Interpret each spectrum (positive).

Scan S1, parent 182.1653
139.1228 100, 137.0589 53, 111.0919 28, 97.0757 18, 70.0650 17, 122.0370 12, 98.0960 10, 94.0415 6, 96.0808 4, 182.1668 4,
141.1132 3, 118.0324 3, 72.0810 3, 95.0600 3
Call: Fragments with one fitting formula: 139.1228 C8H15N2+, 111.0919 C6H11N2+, 98.0960 C6H12N+, 97.0757 C5H9N2+, 70.0650 C4H8N+. Commonly read as 70.0650 (proline immonium), though other structures fit. Observed at 499 s.

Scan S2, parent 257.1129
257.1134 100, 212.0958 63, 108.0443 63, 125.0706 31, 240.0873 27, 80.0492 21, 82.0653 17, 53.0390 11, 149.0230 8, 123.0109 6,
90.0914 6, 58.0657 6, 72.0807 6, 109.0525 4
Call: Fragments with one fitting formula: 149.0230 C8H5O3+, 125.0706 C6H9N2O+, 108.0443 C6H6NO+, 90.0914 C4H12NO+, 82.0653 C5H8N+, 80.0492 C5H6N+, 72.0807 C4H10N+, 58.0657 C3H8N+, 53.0390 C4H5+. Observed at 507 s.

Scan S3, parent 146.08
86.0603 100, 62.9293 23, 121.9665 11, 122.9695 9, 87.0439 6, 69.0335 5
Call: Fragments with one fitting formula: 87.0439 C4H7O2+, 86.0603 C4H8NO+. Observed at 493 s.

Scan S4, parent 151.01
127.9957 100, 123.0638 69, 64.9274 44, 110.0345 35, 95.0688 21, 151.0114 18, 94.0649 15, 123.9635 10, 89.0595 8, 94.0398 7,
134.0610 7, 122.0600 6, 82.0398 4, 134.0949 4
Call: No confident match or formula. Observed at 497 s.

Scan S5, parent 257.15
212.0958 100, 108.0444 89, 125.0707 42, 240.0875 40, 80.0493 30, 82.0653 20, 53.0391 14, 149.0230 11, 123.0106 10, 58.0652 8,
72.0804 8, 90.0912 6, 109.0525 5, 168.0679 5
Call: Fragments with one fitting formula: 125.0707 C6H9N2O+, 108.0444 C6H6NO+, 90.0912 C4H12NO+, 82.0653 C5H8N+, 80.0493 C5H6N+, 72.0804 C4H10N+, 58.0652 C3H8N+, 53.0391 C4H5+. Observed at 507 s.

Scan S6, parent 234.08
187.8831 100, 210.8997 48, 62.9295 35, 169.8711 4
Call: Reads as inorganic or metal-containing ion. Confidence 0.80. Observed at 501 s.

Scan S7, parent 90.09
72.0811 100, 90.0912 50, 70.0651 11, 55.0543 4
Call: Fragments with one fitting formula: 72.0811 C4H10N+. Observed at 492 s.

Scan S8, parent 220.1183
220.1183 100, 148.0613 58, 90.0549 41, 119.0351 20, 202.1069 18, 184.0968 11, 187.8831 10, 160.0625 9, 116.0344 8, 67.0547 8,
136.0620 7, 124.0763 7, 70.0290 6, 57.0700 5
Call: Fragments with one fitting formula: 148.0613 C6H6N5+, 136.0620 C5H6N5+, 119.0351 C5H3N4+, 116.0344 C4H6NO3+, 90.0549 C3H8NO2+, 70.0290 C3H4NO+, 67.0547 C5H7+, 57.0700 C4H9+. Observed at 501 s.

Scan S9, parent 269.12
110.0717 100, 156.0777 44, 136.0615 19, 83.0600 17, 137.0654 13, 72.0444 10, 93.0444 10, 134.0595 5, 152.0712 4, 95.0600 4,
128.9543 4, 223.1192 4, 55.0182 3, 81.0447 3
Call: Fragments with one fitting formula: 110.0717 C5H8N3+, 83.0600 C4H7N2+. Commonly read as 110.0717 (histidine immonium), though other structures fit. Observed at 496 s.

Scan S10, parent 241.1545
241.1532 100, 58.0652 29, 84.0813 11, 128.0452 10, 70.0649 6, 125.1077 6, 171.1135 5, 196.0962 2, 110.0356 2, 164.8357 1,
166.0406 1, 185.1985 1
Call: Fragments with one fitting formula: 125.1077 C7H13N2+, 84.0813 C5H10N+, 70.0649 C4H8N+, 58.0652 C3H8N+. Commonly read as 84.0813 (lysine or pipecolate immonium), 70.0649 (proline immonium), though other structures fit. Observed at 496 s.

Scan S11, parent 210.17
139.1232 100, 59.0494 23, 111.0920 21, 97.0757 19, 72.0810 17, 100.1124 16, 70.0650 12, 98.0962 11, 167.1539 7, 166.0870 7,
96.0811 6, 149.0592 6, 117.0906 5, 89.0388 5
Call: Fragments with one fitting formula: 167.1539 C10H19N2+, 139.1232 C8H15N2+, 111.0920 C6H11N2+, 97.0757 C5H9N2+. Observed at 509 s.

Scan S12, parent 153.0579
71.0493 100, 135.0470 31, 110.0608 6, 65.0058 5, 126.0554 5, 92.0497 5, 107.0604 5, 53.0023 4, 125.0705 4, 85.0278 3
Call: No annotation. Observed at 498 s.

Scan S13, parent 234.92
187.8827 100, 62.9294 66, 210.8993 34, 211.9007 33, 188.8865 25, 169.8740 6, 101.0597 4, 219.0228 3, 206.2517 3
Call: Reads as inorganic or metal-containing ion. Confidence 0.80. Observed at 505 s.

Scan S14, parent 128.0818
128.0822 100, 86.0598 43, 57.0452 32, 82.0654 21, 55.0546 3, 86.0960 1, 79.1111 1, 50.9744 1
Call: Fragments with one fitting formula: 86.0598 C4H8NO+, 82.0654 C5H8N+, 57.0452 C2H5N2+, 55.0546 C4H7+. Observed at 507 s.

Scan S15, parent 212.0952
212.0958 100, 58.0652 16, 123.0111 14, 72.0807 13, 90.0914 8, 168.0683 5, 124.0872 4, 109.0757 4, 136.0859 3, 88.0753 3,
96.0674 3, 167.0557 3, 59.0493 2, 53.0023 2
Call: Fragments with one fitting formula: 124.0872 C6H10N3+, 109.0757 C6H9N2+, 90.0914 C4H12NO+, 88.0753 C4H10NO+, 72.0807 C4H10N+, 59.0493 C3H7O+, 58.0652 C3H8N+. Observed at 493 s.

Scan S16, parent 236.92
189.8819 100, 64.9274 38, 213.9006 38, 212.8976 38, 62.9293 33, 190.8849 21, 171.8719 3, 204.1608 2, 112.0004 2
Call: Reads as inorganic or metal-containing ion. Confidence 0.80. Observed at 491 s.

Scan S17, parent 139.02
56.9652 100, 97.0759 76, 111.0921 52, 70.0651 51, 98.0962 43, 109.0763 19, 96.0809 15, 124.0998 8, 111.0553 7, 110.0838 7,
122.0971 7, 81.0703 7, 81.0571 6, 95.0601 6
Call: Not annotated. Observed at 498 s.

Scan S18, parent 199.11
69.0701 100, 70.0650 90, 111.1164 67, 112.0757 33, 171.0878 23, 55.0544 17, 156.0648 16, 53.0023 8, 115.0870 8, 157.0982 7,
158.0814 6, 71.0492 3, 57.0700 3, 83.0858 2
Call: Fragments with one fitting formula: 115.0870 C5H11N2O+, 111.1164 C8H15+, 69.0701 C5H9+, 55.0544 C4H7+. Observed at 492 s.

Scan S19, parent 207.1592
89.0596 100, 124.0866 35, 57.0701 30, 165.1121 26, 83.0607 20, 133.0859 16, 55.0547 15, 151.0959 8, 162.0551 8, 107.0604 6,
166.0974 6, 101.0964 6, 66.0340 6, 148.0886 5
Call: Fragments with one fitting formula: 165.1121 C7H17O4+, 133.0859 C6H13O3+, 124.0866 C6H10N3+, 107.0604 C6H7N2+, 101.0964 C6H13O+, 89.0596 C4H9O2+, 83.0607 C4H7N2+, 66.0340 C4H4N+, 57.0701 C4H9+. Commonly read as 133.0859 (polyethylene glycol unit), 89.0596 (polyethylene glycol unit), though other structures fit. Observed at 498 s.

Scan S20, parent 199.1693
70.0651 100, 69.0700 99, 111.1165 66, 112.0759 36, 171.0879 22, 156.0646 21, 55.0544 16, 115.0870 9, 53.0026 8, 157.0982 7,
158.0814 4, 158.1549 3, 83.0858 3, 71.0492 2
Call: Fragments with one fitting formula: 111.1165 C8H15+, 69.0700 C5H9+, 55.0544 C4H7+. Observed at 492 s.

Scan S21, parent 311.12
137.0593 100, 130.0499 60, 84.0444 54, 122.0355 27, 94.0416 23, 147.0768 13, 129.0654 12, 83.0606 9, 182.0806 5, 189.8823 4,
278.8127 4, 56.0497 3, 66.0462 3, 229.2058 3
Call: Fragments with one fitting formula: 147.0768 C5H11N2O3+, 130.0499 C5H8NO3+, 129.0654 C5H9N2O2+, 84.0444 C4H6NO+, 83.0606 C4H7N2+. Commonly read as 84.0444 (glutamate or glutamine fragment), though other structures fit. Observed at 500 s.

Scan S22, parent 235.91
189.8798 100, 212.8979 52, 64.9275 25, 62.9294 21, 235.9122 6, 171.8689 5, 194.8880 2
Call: Reads as inorganic or metal-containing ion. Confidence 0.80. Observed at 505 s.

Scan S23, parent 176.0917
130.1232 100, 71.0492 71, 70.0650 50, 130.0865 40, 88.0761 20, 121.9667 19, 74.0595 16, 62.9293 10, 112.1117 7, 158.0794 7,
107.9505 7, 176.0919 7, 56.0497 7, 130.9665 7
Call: Fragments with one fitting formula: 130.0865 C6H12NO2+, 88.0761 C4H10NO+, 71.0492 C4H7O+, 70.0650 C4H8N+, 56.0497 C3H6N+. Commonly read as 70.0650 (proline immonium), though other structures fit. Observed at 505 s.

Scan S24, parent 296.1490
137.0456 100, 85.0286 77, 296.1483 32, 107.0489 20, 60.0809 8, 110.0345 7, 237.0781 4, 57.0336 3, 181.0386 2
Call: Fragments with one fitting formula: 137.0456 C5H5N4O+, 110.0345 C4H4N3O+, 107.0489 C7H7O+, 85.0286 C4H5O2+, 60.0809 C3H10N+. Commonly read as 85.0286 (the acylcarnitine marker), though other structures fit. Observed at 506 s.

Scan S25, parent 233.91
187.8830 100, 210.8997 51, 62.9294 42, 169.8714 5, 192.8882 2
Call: Reads as inorganic or metal-containing ion. Confidence 0.80. Observed at 505 s.

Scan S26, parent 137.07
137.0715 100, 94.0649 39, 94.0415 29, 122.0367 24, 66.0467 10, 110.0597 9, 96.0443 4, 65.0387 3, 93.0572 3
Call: Fragments with one fitting formula: 110.0597 C6H8NO+, 96.0443 C5H6NO+, 94.0649 C6H8N+, 65.0387 C5H5+. Observed at 503 s.

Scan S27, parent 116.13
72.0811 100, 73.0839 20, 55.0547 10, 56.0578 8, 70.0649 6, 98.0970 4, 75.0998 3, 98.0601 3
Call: Fragments with one fitting formula: 72.0811 C4H10N+. Observed at 498 s.

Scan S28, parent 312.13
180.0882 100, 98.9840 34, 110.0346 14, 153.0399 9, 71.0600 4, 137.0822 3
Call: Fragments with one fitting formula: 110.0346 C4H4N3O+. Observed at 492 s.

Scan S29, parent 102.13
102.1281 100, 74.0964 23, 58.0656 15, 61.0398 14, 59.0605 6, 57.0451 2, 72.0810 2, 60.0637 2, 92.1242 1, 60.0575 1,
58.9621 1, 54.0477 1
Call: Fragments with one fitting formula: 58.0656 C3H8N+. Observed at 501 s.

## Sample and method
Organism: Homo sapiens
Acquired on: Q Exactive
Method: pHILIC, Q Exactive, positive mode MS/MS
Extract: chloroform/methanol/water (1:3:1)
Material: urine
Clinical group: resistant hypertension patients
Smoking: NonSmoker
Study: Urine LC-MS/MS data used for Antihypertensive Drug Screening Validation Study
